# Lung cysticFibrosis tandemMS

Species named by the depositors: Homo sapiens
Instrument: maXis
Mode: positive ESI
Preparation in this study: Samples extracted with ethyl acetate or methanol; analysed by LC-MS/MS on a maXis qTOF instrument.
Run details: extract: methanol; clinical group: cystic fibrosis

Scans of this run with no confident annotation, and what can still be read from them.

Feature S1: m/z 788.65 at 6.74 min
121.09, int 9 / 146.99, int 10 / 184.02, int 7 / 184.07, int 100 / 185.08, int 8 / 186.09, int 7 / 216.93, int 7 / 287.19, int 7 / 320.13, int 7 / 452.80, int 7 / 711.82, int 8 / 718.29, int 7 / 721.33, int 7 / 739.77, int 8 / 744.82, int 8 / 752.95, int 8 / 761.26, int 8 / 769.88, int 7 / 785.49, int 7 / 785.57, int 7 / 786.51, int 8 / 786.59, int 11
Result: A weak lead: PC O-37:1, C45H90NO7P, [M+H]+. Confidence 0.58.

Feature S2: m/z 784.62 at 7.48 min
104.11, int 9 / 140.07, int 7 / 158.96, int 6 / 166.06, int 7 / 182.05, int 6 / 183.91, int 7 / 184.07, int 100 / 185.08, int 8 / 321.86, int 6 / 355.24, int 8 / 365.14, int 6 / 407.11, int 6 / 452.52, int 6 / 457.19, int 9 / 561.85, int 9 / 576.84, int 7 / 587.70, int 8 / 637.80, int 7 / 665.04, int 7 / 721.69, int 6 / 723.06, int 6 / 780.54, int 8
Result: Ion C45H87NO7P+, likely [M+H]+ of C45H86NO7P; structure open. Confidence 0.75.

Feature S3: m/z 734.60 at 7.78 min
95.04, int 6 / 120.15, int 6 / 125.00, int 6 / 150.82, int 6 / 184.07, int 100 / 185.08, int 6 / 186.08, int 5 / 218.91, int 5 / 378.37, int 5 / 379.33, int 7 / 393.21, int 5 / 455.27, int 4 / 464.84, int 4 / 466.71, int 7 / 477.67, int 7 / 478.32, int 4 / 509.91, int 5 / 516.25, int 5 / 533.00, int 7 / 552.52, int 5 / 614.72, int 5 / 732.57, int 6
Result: Tentative composition C41H85NO7P+. Confidence 0.58.
